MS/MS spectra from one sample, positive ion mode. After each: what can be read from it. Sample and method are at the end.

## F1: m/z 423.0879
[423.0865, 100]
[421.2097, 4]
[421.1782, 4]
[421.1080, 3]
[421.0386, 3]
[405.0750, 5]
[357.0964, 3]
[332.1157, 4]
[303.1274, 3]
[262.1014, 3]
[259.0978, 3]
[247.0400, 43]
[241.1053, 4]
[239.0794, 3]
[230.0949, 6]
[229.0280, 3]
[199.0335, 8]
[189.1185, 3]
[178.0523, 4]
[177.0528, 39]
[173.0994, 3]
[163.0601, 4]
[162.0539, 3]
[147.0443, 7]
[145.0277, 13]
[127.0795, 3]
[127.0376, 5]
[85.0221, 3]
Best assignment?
Best ion formula, uncertain: C17H20NaO11+. Retention 1.8 min.
Candidates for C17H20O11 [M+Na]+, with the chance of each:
- COc1cc(C=CC(=O)OC(C(=O)O)C(O)C(OC)C(O)C(=O)O)ccc1O (0.20)
- not listed (0.80)
Peak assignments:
- 423.0865 = C17H20NaO11+ precursor
- 405.0750 = C17H18NaO10+ loss of H2O
- 259.0978 = C15H15O4+
- 163.0601 = C6H11O5+
- 147.0443 = C9H7O2+
- 145.0277 = C9H5O2+

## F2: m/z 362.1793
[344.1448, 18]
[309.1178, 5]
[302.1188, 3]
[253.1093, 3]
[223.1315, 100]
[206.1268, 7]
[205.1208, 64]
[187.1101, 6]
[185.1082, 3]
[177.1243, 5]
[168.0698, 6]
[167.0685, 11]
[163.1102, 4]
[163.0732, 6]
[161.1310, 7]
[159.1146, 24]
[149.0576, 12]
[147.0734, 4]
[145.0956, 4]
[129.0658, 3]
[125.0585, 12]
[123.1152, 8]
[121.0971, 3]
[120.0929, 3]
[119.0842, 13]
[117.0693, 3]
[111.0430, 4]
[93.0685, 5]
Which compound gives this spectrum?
Ion C16H28NO8+, likely [M+NH4]+ of C16H24O8; structure open. Retention 1.9 min.
Peak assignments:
- 223.1315 = C13H19O3+
- 205.1208 = C13H17O2+
- 187.1101 = C13H15O+
- 163.1102 = C11H15O+
- 161.1310 = C12H17+
- 125.0585 = C7H9O2+
- 119.0842 = C9H11+
- 111.0430 = C6H7O2+
- 93.0685 = C7H9+

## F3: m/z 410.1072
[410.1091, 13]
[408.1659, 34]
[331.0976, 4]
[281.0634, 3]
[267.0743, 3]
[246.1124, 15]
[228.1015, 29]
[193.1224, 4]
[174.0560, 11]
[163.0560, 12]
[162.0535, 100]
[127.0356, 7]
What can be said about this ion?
Ion C18H20NO10+, likely [M+H]+ of C18H19NO10; structure open. Retention 2.0 min.
Candidates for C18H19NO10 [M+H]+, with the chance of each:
- O=C(O)CC(=O)OCC1OC(Oc2cccc3ccc(O)nc23)C(O)C(O)C1O (in silico) (0.12)
- not listed (0.88)
Peak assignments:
- 410.1091 = C18H20NO10+ precursor
- 246.1124 = C14H16NO3+
- 228.1015 = C14H14NO2+
- 174.0560 = C10H8NO2+
- 162.0535 = C9H8NO2+

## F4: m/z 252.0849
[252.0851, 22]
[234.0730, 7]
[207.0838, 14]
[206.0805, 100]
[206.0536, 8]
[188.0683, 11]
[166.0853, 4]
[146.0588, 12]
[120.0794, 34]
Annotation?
Likely n-carboxyacetyl-d-phenylalanine, O=C(O)CC(=O)NC(Cc1ccccc1)C(=O)O (C12H13NO5, [M+H]+). Retention 2.1 min.
Candidates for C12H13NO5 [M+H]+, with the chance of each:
- n-carboxyacetyl-d-phenylalanine, O=C(O)CC(=O)NC(Cc1ccccc1)C(=O)O (0.72)
- not listed (0.28)
Peak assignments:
- 252.0851 = C12H14NO5+ precursor
- 206.0805 = C11H12NO3+ loss of CH2O2
- 146.0588 = C9H8NO+
- 120.0794 = C8H10N+ phenylalanine immonium

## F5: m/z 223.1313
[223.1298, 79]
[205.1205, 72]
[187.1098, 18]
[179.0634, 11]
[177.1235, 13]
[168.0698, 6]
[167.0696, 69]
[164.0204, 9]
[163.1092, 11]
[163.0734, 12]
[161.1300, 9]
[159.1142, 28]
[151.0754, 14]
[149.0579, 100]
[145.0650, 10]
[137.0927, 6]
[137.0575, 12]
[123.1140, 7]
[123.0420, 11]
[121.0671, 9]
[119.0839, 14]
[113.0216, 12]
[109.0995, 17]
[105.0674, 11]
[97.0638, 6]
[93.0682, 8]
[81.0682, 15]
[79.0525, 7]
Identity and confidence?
Mass differences fit H2O to 205.1205, 2 H2O to 187.1098, C4H8 to 167.0696, CH2O2 + H2O to 159.1142. Retention 1.9 min.

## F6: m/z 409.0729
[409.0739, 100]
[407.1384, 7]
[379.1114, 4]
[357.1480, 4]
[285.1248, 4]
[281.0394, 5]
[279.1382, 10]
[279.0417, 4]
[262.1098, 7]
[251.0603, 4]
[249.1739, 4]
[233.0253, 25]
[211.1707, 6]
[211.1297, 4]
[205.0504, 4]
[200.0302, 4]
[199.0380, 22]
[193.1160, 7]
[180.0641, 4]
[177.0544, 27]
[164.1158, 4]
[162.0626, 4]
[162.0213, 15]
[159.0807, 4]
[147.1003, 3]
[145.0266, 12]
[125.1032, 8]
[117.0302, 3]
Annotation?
The ion is C16H18NaO11+. A better scan would help confirm this. Retention 1.8 min.

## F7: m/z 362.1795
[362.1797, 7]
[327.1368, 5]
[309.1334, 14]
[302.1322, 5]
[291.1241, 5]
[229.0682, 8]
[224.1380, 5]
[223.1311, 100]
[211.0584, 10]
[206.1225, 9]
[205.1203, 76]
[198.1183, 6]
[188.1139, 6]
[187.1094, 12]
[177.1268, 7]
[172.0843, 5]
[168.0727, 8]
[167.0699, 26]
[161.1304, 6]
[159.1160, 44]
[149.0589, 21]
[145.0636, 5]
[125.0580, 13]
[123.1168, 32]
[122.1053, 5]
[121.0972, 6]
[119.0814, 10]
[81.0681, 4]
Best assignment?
Ion C16H28NO8+, likely [M+NH4]+ of C16H24O8; structure open. Retention 1.9 min.
Peak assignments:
- 362.1797 = C16H28NO8+ precursor
- 309.1334 = C16H21O6+ loss of 2 H2O + NH3
- 291.1241 = C16H19O5+ loss of H9NO3
- 223.1311 = C13H19O3+
- 205.1203 = C13H17O2+
- 177.1268 = C12H17O+
- 167.0699 = C9H11O3+
- 159.1160 = C12H15+
- 149.0589 = C9H9O2+
- 145.0636 = C10H9O+
- 123.1168 = C9H15+

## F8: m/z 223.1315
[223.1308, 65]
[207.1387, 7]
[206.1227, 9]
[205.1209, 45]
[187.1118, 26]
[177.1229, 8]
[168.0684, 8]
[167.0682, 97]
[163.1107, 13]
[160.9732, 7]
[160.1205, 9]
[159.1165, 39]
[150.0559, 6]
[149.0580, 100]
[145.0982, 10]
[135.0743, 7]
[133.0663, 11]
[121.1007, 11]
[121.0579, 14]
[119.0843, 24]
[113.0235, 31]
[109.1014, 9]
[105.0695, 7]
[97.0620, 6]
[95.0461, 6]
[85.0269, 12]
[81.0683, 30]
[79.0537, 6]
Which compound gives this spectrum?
The ion is C13H19O3+. Retention 1.9 min.
Peak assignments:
- 223.1308 = C13H19O3+ precursor
- 205.1209 = C13H17O2+ loss of H2O
- 187.1118 = C13H15O+ loss of 2 H2O
- 163.1107 = C11H15O+ loss of C2H4O2
- 159.1165 = C12H15+ loss of CH2O2 + H2O
- 121.1007 = C9H13+
- 119.0843 = C9H11+
- 113.0235 = C5H5O3+
- 109.1014 = C8H13+
- 105.0695 = C8H9+
- 85.0269 = C4H5O2+
- 81.0683 = C6H9+
- 79.0537 = C6H7+

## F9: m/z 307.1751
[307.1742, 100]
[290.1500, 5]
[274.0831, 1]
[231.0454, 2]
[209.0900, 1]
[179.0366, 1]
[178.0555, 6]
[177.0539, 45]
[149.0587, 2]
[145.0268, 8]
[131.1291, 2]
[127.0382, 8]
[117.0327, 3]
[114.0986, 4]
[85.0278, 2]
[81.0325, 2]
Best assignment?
[M+H]+ of C15H22N4O3; a weak lead is Feruloyl agmatine, COc1cc(C=CC(=O)NCCCCNC(=N)N)ccc1O or something close to it. Retention 1.8 min.
Candidates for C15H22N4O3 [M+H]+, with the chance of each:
- Feruloyl agmatine, COc1cc(C=CC(=O)NCCCCNC(=N)N)ccc1O (0.27)
- not listed (0.73)
Peak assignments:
- 307.1742 = C15H23N4O3+ precursor
- 290.1500 = C15H20N3O3+ loss of NH3
- 177.0539 = C10H9O3+
- 149.0587 = C9H9O2+
- 131.1291 = C5H15N4+
- 127.0382 = C6H7O3+
- 117.0327 = C8H5O+
- 85.0278 = C4H5O2+

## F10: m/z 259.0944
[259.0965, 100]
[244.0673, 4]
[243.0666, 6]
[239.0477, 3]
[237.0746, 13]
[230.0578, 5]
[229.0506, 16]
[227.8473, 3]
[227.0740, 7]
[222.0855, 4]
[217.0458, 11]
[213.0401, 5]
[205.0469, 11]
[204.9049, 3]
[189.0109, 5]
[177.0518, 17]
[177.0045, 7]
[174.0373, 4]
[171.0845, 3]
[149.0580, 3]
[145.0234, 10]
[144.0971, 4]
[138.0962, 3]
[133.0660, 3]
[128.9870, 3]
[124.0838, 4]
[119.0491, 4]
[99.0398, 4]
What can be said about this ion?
The ion is C15H15O4+. A better scan would help confirm this. Retention 1.9 min.

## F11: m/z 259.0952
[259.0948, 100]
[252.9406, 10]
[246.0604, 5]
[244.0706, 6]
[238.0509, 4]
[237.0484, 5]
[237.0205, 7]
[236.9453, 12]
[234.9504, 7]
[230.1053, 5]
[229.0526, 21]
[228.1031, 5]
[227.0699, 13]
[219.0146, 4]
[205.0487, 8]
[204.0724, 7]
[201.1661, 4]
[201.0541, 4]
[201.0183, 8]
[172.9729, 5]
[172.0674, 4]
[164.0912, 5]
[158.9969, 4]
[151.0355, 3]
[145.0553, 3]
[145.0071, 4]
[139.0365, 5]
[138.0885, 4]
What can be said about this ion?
The ion is C15H15O4+. A better scan would help confirm this. Retention 2.1 min.

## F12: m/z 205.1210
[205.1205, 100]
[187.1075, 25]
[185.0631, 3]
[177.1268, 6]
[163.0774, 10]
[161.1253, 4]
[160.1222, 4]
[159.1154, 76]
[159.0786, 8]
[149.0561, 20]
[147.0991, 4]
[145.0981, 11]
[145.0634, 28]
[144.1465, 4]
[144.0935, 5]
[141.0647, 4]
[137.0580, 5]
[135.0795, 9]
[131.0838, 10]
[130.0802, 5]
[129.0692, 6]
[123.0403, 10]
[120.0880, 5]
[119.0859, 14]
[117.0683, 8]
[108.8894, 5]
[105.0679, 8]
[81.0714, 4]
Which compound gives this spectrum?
The ion is C13H17O2+. A better scan would help confirm this. Retention 1.9 min.
Peak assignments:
- 205.1205 = C13H17O2+ precursor
- 177.1268 = C12H17O+ loss of CO
- 159.1154 = C12H15+ loss of CH2O2
- 145.0634 = C10H9O+ loss of C3H8O
- 135.0795 = C9H11O+ loss of C4H6O
- 129.0692 = C10H9+ loss of C3H8O2
- 119.0859 = C9H11+ loss of C4H6O2
- 117.0683 = C9H9+ loss of C4H8O2

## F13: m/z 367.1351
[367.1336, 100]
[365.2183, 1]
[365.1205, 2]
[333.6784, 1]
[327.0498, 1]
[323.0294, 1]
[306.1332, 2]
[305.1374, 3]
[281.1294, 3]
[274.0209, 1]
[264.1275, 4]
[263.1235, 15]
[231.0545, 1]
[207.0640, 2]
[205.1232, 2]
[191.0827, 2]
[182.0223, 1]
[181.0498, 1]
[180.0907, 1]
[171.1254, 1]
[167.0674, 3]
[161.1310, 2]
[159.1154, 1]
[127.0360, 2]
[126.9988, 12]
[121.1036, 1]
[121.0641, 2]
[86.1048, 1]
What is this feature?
Best ion formula, uncertain: C16H24NaO8+. A better scan would help confirm this. Retention 1.9 min.
Peak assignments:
- 367.1336 = C16H24NaO8+ precursor
- 305.1374 = C15H22NaO5+ loss of CH2O3
- 263.1235 = C13H20NaO4+
- 205.1232 = C13H17O2+
- 181.0498 = C9H9O4+
- 167.0674 = C7H12NaO3+
- 127.0360 = C4H8NaO3+
- 126.9988 = C3H4NaO4+
- 121.0641 = C8H9O+

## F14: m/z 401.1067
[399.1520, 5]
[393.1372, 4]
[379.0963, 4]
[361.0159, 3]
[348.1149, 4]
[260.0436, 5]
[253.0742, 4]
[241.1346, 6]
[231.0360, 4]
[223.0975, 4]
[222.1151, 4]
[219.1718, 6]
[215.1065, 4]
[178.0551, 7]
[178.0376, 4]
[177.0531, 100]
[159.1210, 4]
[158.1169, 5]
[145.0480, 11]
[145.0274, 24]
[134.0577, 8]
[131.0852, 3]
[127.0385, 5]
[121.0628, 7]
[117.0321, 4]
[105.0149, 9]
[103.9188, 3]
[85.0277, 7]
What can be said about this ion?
Ion C17H21O11+, likely [M+H]+ of C17H20O11; structure open. A better scan would help confirm this. Retention 1.8 min.
Peak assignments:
- 231.0360 = C5H11O10+
- 177.0531 = C10H9O3+
- 145.0480 = C6H9O4+
- 145.0274 = C9H5O2+
- 127.0385 = C6H7O3+
- 85.0277 = C4H5O2+

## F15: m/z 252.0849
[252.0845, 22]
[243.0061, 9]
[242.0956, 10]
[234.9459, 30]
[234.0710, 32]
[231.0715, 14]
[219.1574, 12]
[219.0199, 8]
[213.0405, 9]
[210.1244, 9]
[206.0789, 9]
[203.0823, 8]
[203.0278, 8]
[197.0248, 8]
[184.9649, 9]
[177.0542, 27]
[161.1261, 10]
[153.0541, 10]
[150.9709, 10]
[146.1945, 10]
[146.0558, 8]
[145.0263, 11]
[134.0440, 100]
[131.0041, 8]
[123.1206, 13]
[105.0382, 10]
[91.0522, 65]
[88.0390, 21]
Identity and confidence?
The ion is C12H14NO5+. A better scan would help confirm this. Retention 1.8 min.

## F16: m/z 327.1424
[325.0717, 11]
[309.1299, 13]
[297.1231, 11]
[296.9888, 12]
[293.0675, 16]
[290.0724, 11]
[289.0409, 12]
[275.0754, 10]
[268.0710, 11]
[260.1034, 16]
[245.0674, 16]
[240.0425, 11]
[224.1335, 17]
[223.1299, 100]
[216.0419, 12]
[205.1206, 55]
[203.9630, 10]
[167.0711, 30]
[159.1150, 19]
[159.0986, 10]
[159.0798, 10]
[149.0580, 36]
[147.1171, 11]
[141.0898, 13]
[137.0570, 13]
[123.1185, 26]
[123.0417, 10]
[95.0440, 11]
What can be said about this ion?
Best ion formula, uncertain: C16H23O7+. A better scan would help confirm this. Some main peaks are unassigned, so the spectrum may be mixed. Retention 2.0 min.

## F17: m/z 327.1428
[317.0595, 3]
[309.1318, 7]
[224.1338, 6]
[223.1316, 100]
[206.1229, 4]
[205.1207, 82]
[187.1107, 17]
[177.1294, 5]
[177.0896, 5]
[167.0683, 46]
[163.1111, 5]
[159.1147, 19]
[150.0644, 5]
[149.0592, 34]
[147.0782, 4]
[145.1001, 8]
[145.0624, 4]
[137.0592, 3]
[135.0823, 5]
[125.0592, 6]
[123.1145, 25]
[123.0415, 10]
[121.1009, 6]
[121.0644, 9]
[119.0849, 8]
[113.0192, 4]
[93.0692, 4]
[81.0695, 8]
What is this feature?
Best ion formula, uncertain: C16H23O7+. Retention 1.9 min.
Peak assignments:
- 309.1318 = C16H21O6+ loss of H2O
- 223.1316 = C13H19O3+
- 205.1207 = C13H17O2+
- 187.1107 = C13H15O+
- 177.0896 = C11H13O2+
- 163.1111 = C11H15O+
- 149.0592 = C9H9O2+
- 145.1001 = C11H13+
- 125.0592 = C7H9O2+
- 121.1009 = C9H13+
- 121.0644 = C8H9O+
- 119.0849 = C9H11+
- 93.0692 = C7H9+
- 81.0695 = C6H9+

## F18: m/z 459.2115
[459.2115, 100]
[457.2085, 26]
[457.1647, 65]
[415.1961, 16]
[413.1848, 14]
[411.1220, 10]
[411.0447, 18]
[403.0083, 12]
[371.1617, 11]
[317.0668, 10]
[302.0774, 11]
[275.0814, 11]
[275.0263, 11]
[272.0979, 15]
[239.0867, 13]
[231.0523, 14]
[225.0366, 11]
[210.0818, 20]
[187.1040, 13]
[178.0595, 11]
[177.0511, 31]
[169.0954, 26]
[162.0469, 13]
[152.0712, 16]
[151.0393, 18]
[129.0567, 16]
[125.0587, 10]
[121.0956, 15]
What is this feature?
Fragments with one fitting formula: 121.0956 C4H13N2O2+. Retention 2.0 min.

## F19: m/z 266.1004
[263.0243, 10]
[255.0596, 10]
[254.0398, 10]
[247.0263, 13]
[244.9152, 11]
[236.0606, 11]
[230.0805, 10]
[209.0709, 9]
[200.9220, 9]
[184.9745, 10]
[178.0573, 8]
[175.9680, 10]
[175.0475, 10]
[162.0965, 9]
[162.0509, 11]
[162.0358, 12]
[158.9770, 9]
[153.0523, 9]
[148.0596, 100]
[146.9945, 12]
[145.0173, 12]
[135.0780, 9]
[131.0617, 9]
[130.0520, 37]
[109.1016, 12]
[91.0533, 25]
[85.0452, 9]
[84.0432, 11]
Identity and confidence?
Mass differences fit 2 H2O to 230.0805. Fragments with one fitting formula: 109.1016 C8H13+. Retention 2.0 min.

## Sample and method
Source: Citrus sinensis
Instrument: maXis 4G
Preparation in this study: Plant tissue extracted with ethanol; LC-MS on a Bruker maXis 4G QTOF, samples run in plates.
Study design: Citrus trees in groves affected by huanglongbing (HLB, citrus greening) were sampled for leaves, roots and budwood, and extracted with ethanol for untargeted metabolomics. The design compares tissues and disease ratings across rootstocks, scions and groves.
Genotype: rootstock: Cleopatra Mandarin
Hlb disease rating: 3.5
Strain: Temple
Material: Leaf
Title: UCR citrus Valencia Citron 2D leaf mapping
